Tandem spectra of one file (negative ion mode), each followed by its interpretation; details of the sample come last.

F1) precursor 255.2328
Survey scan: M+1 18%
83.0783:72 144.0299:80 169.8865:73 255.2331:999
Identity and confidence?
Ion formula probably C16H31O2-. May be an in-source fragment. RT 7.6 min. Collision energy 30.

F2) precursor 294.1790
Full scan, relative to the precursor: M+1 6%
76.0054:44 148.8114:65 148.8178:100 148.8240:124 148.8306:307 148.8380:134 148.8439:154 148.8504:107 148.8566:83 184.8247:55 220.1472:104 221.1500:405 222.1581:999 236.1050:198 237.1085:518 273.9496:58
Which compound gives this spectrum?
Ion formula C17H25O4-; adduct and structure open. What was isolated is the M+1 isotope of that ion. RT 7.6 min. Collision energy 30.

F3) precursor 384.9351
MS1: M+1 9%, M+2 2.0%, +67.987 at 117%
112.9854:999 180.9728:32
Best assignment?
Probably not a sample metabolite as such: salt cluster ion, C6O6F9Na2-. Estimated probability 0.96. RT 7.6 min. Collision energy 30.

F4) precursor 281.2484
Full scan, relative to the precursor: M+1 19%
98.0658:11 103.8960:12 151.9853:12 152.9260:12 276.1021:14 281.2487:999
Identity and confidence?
Ion formula probably C18H33O2-. RT 7.6 min. Collision energy 30.

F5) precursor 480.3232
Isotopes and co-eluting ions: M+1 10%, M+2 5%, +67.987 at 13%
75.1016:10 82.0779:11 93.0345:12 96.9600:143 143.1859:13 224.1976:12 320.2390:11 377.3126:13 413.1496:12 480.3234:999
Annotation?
[M-H]- of C28H48O4S; a weak lead is CC(C)C(C)CCC(C)C1CCC2C3CC=C4CC(OS(=O)(=O)O)CCC4(C)C3CCC12C or something close to it. What was isolated is the M+1 isotope of that ion. Estimated probability 0.62. RT 7.6 min. Collision energy 30.

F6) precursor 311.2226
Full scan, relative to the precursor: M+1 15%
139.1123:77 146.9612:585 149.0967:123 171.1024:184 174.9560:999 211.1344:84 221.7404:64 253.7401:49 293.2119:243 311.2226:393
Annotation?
Ion formula probably C18H31O4-. Some main peaks are unassigned, so the spectrum may be mixed. RT 7.6 min. Collision energy 30.

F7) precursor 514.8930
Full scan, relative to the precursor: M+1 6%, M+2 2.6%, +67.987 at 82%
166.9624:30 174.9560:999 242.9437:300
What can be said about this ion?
Likely inorganic or metal-containing ion. Estimated probability 0.65. RT 7.6 min. Collision energy 30.

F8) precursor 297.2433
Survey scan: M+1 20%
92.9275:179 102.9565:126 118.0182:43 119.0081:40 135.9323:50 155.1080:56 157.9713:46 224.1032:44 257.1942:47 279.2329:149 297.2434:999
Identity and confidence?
Ion formula C18H33O3-; adduct and structure open. RT 7.6 min. Collision energy 30.

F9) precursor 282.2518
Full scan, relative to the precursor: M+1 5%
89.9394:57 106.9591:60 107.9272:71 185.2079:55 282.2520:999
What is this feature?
Ion formula probably C18H33O2-. What was isolated is the M+1 isotope of that ion. RT 7.6 min. Collision energy 30.

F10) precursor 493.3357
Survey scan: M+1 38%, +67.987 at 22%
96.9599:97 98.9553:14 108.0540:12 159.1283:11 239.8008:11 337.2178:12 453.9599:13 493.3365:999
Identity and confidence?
[M-H]- of C29H50O4S; a weak lead is beta-Sitosteryl sulfate, CCC(CCC(C)C1CCC2C3CC=C4CC(OS(=O)(=O)O)CCC4(C)C3CCC12C)C(C)C or something close to it. Class: Steroids and steroid derivatives. Estimated probability 0.63. RT 7.6 min. Collision energy 30.
Fragment ions: 493.3365: C29H49O4S- (precursor); 96.9599: HO4S-
Structure candidates for C29H50O4S [M-H]-, most likely first: beta-Sitosteryl sulfate, CCC(CCC(C)C1CCC2C3CC=C4CC(OS(=O)(=O)O)CCC4(C)C3CCC12C)C(C)C, p=0.29; CCC(CCC(C)C1CCC2C3=CCC4CC(OS(=O)(=O)O)CCC4(C)C3CCC21C)C(C)C, p=0.10; CC(C)CCCC(C)C1CCC2(C)C3CC=C4CC(OS(=O)(=O)O)CCC4(C)C3(C)CCC12C, p=0.06; CCC(CCC(C)C1CCC2C3C=CC4CC(OS(=O)(=O)O)CCC4(C)C3CCC12C)C(C)C, p=0.05; none of these, p=0.50

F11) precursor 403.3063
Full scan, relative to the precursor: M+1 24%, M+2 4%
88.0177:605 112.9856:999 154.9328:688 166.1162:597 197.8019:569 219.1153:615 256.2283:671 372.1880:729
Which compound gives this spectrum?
Ion formula probably C22H43O6-. This scan alone may not settle the call. Some main peaks are unassigned, so the spectrum may be mixed. RT 7.6 min. Collision energy 30.

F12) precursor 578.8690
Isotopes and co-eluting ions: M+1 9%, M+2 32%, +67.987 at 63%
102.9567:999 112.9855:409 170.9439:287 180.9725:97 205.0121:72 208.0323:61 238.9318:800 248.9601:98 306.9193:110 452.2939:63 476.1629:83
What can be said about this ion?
Likely inorganic or metal-containing ion. Estimated probability 0.80. RT 7.6 min. Collision energy 30.

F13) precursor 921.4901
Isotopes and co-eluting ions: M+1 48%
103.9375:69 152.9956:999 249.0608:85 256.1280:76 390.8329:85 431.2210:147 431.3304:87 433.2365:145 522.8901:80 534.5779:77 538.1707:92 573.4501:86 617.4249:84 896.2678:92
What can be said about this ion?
Ion formula probably C45H79O15P2-. Class: Glycerophospholipids. Estimated probability 0.79. RT 7.6 min. Collision energy 30.
Fragment ions: 573.4501: C36H61O5-; 152.9956: C3H6O5P-

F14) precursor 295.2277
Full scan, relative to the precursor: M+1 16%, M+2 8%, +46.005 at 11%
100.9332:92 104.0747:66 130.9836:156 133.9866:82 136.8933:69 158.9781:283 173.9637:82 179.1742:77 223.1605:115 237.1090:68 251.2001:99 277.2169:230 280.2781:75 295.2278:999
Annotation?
Ion formula probably C18H31O3-. RT 7.6 min. Collision energy 30.

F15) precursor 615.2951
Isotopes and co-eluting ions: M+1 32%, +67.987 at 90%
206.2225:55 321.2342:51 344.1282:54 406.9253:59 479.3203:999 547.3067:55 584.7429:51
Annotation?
Ranked ion formulas (unconfirmed): C30H48O11P- 0.37. RT 7.6 min. Collision energy 30.

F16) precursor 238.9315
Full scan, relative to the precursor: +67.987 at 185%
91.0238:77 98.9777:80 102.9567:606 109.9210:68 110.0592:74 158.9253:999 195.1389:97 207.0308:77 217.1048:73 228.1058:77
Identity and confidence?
Likely inorganic or metal-containing ion. This scan alone may not settle the call. Estimated probability 0.78. RT 7.6 min. Collision energy 30.

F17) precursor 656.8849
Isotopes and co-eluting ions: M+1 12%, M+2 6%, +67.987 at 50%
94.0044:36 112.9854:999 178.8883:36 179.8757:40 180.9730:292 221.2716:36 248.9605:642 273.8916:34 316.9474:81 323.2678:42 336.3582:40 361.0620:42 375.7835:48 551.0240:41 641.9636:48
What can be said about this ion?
Likely inorganic or metal-containing ion. Estimated probability 0.80. RT 7.7 min. Collision energy 30.

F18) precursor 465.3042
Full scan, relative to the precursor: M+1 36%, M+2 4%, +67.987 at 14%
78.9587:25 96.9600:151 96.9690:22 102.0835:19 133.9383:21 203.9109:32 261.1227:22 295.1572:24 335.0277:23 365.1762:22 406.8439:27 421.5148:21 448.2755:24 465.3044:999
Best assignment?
[M-H]- of C27H46O4S; a weak lead is cholesterol sulfate, CC(C)CCCC(C)C1CCC2C3CC=C4CC(OS(=O)(=O)O)CCC4(C)C3CCC12C or something close to it. RT 7.7 min. Collision energy 30.

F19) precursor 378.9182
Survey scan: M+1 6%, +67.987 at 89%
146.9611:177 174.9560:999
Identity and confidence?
Likely inorganic or metal-containing ion. Estimated probability 0.65. RT 7.7 min. Collision energy 30.

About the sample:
Species: Helicoverpa armigera
Acquired on: Thermo Fusion Tribrid Orbitrap
Treatment: artificial diet (control)
Method: negative mode
Material: whole larvae
Medium: artificial diet
Time: late response (48 h)
Run details: sample source: Late
Title: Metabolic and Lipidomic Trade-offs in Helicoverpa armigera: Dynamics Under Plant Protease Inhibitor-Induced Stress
